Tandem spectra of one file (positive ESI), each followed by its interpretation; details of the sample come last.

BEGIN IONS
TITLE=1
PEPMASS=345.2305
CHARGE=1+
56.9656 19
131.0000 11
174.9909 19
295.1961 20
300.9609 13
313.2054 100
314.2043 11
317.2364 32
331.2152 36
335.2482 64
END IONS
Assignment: Mass differences fit CO to 317.2364, CH4O to 313.2054. It comes off at 10.4 min. Collision energy 40.

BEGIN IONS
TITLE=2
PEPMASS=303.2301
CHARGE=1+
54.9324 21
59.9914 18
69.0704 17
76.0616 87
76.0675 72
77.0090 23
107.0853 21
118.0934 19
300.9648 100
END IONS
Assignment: By mass alone: 107.0853 C8H11+, 69.0704 C5H9+. It comes off at 10.0 min. Collision energy 40.

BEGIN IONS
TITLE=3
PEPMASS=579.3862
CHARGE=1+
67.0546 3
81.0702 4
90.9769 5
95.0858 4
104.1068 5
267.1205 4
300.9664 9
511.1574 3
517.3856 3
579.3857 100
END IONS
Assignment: By mass alone: 104.1068 C5H14NO+, 95.0858 C7H11+, 81.0702 C6H9+, 67.0546 C5H7+. Often a marker: 104.1068 (choline); isomers are possible. It comes off at 10.2 min. Collision energy 40.

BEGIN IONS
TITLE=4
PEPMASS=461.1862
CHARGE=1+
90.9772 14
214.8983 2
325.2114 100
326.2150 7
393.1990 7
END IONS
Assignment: Not annotated. It comes off at 10.0 min. Collision energy 40.

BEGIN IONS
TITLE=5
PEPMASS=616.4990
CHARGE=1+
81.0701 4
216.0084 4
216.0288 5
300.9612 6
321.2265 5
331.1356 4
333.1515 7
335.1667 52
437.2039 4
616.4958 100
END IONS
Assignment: By mass alone: 81.0701 C6H9+. It comes off at 10.0 min. Collision energy 40.

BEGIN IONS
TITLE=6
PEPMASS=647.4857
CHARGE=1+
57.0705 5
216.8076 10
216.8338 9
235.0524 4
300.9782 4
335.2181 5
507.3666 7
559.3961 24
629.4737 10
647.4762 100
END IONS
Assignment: By mass alone: 57.0705 C4H9+. It comes off at 10.2 min. Collision energy 40.

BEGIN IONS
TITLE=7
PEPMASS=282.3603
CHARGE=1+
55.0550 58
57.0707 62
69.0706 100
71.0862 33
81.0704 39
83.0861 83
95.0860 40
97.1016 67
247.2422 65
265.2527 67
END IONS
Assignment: By mass alone: 81.0704 C6H9+, 71.0862 C5H11+, 69.0706 C5H9+, 57.0707 C4H9+, 55.0550 C4H7+. The spectrum may be mixed. It comes off at 9.9 min. Collision energy 40.

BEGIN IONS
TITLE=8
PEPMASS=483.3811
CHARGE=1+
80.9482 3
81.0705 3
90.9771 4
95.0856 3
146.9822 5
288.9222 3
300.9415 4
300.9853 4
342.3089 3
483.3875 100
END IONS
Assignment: By mass alone: 95.0856 C7H11+, 81.0705 C6H9+. It comes off at 10.2 min. Collision energy 40.

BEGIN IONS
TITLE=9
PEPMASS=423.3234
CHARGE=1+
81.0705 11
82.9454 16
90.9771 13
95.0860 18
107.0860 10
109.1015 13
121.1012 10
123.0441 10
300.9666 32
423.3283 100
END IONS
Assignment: By mass alone: 121.1012 C9H13+, 109.1015 C8H13+, 107.0860 C8H11+, 95.0860 C7H11+, 81.0705 C6H9+. It comes off at 10.3 min. Collision energy 40.

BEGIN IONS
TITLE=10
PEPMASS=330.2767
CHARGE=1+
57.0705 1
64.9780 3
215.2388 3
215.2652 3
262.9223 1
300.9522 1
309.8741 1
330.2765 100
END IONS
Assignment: The ion is C20H37NNaO+. This ion alone may not settle the call. It comes off at 10.3 min. Collision energy 40.

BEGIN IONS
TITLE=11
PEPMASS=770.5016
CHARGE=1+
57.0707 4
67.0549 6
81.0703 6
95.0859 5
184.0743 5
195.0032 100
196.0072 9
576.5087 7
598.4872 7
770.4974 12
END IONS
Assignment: Tentative composition C40H75NaO10P+. It comes off at 10.0 min. Collision energy 40.

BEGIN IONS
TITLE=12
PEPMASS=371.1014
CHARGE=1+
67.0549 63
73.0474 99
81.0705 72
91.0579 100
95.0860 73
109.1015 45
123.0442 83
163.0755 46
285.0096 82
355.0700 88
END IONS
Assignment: By mass alone: 123.0442 C7H7O2+, 109.1015 C8H13+, 95.0860 C7H11+, 81.0705 C6H9+, 67.0549 C5H7+. The spectrum may be mixed. It comes off at 10.2 min. Collision energy 40.

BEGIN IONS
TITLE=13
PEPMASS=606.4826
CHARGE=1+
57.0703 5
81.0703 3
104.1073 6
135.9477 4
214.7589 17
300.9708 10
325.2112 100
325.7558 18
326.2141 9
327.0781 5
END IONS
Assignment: By mass alone: 104.1073 C5H14NO+, 57.0703 C4H9+. It comes off at 10.0 min. Collision energy 40.

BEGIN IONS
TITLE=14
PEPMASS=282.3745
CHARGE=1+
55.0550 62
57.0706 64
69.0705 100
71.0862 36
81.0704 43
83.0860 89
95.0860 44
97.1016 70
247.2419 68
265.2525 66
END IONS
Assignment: By mass alone: 81.0704 C6H9+, 71.0862 C5H11+, 69.0705 C5H9+, 57.0706 C4H9+, 55.0550 C4H7+. The spectrum may be mixed. It comes off at 9.9 min. Collision energy 40.

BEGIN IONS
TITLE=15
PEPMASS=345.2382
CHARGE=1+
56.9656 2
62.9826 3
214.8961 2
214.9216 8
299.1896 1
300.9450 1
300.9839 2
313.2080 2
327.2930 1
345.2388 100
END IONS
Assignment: Unassigned. It comes off at 10.3 min. Collision energy 40.

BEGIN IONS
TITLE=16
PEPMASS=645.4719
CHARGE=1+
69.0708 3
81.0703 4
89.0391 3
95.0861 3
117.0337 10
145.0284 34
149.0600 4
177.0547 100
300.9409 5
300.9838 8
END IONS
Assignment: Tentative composition C39H65O7+. The spectrum may be mixed. It comes off at 10.4 min. Collision energy 40.
Annotated peaks: 81.0703 = C6H9+ | 117.0337 = C8H5O+ | 145.0284 = C9H5O2+ | 149.0600 = C9H9O2+ | 177.0547 = C10H9O3+

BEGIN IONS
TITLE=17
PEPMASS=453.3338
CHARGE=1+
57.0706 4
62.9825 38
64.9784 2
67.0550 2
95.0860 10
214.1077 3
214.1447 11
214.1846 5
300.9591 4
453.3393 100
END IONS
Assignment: By mass alone: 95.0860 C7H11+, 67.0550 C5H7+, 57.0706 C4H9+. It comes off at 10.3 min. Collision energy 40.

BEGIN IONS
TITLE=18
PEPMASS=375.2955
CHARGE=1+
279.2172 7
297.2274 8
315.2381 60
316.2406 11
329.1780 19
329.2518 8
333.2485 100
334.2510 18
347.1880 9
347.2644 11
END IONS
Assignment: Mass differences fit C2H4 to 347.2644, C3H6 to 333.2485. It comes off at 10.4 min. Collision energy 40.

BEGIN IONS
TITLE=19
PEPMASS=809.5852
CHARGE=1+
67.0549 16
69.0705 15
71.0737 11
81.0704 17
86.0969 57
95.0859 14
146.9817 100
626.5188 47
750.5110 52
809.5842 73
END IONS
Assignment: A weak lead: PC 36:2, C44H84NO8P, [M+Na]+. The selected precursor is its M+1 isotope peak. It comes off at 10.0 min. Collision energy 40.

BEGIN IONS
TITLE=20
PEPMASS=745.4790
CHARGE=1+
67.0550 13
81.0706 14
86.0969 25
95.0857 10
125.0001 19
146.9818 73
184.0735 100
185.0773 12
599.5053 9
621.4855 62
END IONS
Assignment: By mass alone: 95.0857 C7H11+, 86.0969 C5H12N+, 81.0706 C6H9+, 67.0550 C5H7+. It comes off at 10.1 min. Collision energy 40.

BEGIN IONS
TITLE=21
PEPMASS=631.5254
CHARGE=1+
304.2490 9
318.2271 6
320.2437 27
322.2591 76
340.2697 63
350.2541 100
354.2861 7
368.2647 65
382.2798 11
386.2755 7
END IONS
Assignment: Ranked ion formulas (unconfirmed): C35H71N2O7+ 0.48. It comes off at 9.9 min. Collision energy 40.

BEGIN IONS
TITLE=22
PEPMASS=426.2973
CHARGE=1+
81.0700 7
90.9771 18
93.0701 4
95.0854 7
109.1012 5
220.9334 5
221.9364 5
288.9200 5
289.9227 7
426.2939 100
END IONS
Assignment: By mass alone: 109.1012 C8H13+, 95.0854 C7H11+, 93.0701 C7H9+, 81.0700 C6H9+. It comes off at 10.2 min. Collision energy 40.

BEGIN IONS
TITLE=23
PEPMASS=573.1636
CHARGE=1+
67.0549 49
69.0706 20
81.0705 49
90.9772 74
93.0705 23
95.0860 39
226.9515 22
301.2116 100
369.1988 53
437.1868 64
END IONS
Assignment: By mass alone: 95.0860 C7H11+, 93.0705 C7H9+, 81.0705 C6H9+, 69.0706 C5H9+, 67.0549 C5H7+. The spectrum may be mixed. It comes off at 10.4 min. Collision energy 40.

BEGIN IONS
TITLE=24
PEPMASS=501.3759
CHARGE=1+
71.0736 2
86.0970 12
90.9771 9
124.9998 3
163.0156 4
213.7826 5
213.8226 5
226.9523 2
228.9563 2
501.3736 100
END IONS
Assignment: By mass alone: 86.0970 C5H12N+. It comes off at 10.2 min. Collision energy 40.

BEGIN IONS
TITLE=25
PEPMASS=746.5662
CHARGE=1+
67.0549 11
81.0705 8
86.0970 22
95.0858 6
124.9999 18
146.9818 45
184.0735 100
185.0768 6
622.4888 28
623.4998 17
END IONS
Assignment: A weak lead: PC 33:1, C41H80NO8P, [M+H]+. It comes off at 10.4 min. Collision energy 40.
Annotated peaks: 67.0549 = C5H7+ | 81.0705 = C6H9+ | 86.0970 = C5H12N+ | 95.0858 = C7H11+ | 124.9999 = C2H6O4P+ | 184.0735 = C5H15NO4P+ | 623.4998 = C34H72O7P+

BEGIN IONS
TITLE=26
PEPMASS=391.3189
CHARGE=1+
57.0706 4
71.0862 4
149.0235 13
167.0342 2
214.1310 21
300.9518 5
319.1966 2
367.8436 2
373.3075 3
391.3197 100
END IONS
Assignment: By mass alone: 71.0862 C5H11+, 57.0706 C4H9+. It comes off at 10.0 min. Collision energy 40.

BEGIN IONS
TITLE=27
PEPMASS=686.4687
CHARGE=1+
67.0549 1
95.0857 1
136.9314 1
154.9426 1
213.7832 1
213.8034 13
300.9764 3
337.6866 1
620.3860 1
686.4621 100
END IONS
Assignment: By mass alone: 95.0857 C7H11+, 67.0549 C5H7+. It comes off at 10.4 min. Collision energy 40.

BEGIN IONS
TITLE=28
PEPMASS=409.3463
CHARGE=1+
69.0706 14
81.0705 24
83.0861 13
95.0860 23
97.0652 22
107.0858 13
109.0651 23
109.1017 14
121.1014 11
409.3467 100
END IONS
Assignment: Tentative composition C29H45O+. The spectrum may be mixed. It comes off at 10.4 min. Collision energy 40.
Annotated peaks: 69.0706 = C5H9+ | 81.0705 = C6H9+ | 83.0861 = C6H11+ | 95.0860 = C7H11+ | 97.0652 = C6H9O+ | 107.0858 = C8H11+ | 109.0651 = C7H9O+ | 109.1017 = C8H13+ | 121.1014 = C9H13+ | 409.3467 = C29H45O+ precursor

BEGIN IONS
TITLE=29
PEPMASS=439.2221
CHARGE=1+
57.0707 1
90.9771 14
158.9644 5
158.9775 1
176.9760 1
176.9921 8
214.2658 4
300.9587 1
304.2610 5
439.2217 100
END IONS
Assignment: By mass alone: 57.0707 C4H9+. It comes off at 9.9 min. Collision energy 40.

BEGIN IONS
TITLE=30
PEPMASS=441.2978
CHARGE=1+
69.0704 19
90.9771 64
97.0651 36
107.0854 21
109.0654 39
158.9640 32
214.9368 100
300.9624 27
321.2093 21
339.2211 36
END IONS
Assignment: By mass alone: 109.0654 C7H9O+, 107.0854 C8H11+, 97.0651 C6H9O+, 69.0704 C5H9+. It comes off at 10.2 min. Collision energy 40.

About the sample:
Organism or sample type: Triticum aestivum
Instrument: Thermo Q Exactive HF-X Orbitrap
Method: positive polarity, C18
Strain: Zhengmai 7698
Extract: 80% methanol
Material: grain
Sample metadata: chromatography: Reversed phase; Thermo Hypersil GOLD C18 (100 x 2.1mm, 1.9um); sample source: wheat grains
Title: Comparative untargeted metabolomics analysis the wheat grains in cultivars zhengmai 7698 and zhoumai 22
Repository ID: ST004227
